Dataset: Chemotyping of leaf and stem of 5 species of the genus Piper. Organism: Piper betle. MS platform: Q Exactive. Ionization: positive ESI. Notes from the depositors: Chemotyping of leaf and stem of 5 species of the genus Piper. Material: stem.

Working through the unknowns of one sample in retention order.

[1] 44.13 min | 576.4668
105.0010:100 = C3H5O2S+,531.4088:62 = C30H59O5S+,71.0863:22 = C5H11+,73.0292:17 = C3H5O2+,57.0707:17 = C4H9+,85.1018:15 = C6H13+,345.2097:15,97.1018:13 = C7H13+,111.1173:11 = C8H15+,273.1886:10 = C15H29O2S+,123.0114:10 = C3H7O3S+,291.1993:8 = C15H31O3S+,83.0862:6 = C6H11+,69.0707:5 = C5H9+,99.1174:3,77.0063:3
Annotation: Likely formula C32H62O5S ([M+NH4]+, ion C32H66NO5S+). Class: Carboxylic acids and derivatives.
Structure candidates for C32H62O5S [M+NH4]+, most likely first: CCCCCCCCCCCCCCOC(=O)CCS(=O)CCC(=O)OCCCCCCCCCCCC (in silico) (0.20) | other (0.80)

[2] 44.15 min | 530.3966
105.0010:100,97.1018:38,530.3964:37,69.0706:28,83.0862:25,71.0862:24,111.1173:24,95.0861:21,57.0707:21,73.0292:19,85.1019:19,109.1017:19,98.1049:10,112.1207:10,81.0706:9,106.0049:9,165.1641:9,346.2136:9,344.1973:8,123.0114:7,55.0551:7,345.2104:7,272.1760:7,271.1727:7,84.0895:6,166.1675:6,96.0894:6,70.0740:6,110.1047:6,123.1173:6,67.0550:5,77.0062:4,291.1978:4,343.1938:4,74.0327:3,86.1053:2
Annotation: By mass alone: 165.1641 C12H21+, 123.1173 C9H15+, 111.1173 C8H15+, 109.1017 C8H13+, 97.1018 C7H13+, 95.0861 C7H11+. Formula: undetermined. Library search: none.

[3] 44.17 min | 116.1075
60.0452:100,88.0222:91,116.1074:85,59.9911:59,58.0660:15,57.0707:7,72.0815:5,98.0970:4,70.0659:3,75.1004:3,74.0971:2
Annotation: The ion is C6H14NO+.
